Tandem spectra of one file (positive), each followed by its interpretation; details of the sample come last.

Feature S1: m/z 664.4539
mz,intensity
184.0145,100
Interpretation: Best ion formula, uncertain: C34H67NO9P+. Likely class: Glycerophospholipids. A better scan would help confirm this. Eluted at 562 s.

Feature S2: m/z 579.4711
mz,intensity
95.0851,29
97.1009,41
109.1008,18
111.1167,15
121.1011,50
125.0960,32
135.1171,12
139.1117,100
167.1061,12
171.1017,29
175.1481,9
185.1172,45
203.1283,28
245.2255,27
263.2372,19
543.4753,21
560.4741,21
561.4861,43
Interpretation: Fragments with one fitting formula: 171.1017 C9H15O3+, 139.1117 C9H15O+, 135.1171 C10H15+, 125.0960 C8H13O+, 121.1011 C9H13+, 111.1167 C8H15+, 109.1008 C8H13+, 97.1009 C7H13+, 95.0851 C7H11+. Formula candidates: C34H63N2O5+, score 0.34. Eluted at 561 s.

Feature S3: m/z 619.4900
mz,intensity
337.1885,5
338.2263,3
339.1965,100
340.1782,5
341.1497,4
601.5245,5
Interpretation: Best ion formula, uncertain: C36H68NaO6+. A better scan would help confirm this. Eluted at 584 s.

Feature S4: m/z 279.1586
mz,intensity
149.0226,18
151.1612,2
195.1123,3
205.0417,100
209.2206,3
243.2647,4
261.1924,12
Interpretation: Composition C16H23O4+; not identified further. A better scan would help confirm this. Some main peaks are unassigned, so the spectrum may be mixed. Eluted at 585 s.

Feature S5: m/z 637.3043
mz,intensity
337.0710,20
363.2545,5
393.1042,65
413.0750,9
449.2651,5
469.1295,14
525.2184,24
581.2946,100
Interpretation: Best ion formula, uncertain: C33H51O8P2+. A better scan would help confirm this. Eluted at 582 s.

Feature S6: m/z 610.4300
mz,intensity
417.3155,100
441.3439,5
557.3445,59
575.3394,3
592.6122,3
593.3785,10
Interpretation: Composition C34H60NO8+; not identified further. A better scan would help confirm this. Some main peaks are unassigned, so the spectrum may be mixed. Eluted at 572 s.

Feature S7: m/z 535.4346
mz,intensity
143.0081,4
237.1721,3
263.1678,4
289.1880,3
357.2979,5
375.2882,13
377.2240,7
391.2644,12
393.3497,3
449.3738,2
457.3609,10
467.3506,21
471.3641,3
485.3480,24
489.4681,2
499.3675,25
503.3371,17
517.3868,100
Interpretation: Best ion formula, uncertain: C33H59O5+. A better scan would help confirm this. Some main peaks are unassigned, so the spectrum may be mixed. Eluted at 559 s.

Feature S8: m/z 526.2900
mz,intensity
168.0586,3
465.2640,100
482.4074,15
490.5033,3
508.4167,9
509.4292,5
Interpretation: Formula candidates: C29H40N3O6+, score 0.10. Eluted at 573 s.

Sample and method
Organism: Homo sapiens
Acquired on: LTQ Velos ETD
Study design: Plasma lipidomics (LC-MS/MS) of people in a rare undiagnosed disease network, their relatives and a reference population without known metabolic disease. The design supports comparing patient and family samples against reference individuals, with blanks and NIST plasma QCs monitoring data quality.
Material: blood plasma
Clinical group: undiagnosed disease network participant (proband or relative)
Method: LC-MS/MS lipidomics positive mode
Study: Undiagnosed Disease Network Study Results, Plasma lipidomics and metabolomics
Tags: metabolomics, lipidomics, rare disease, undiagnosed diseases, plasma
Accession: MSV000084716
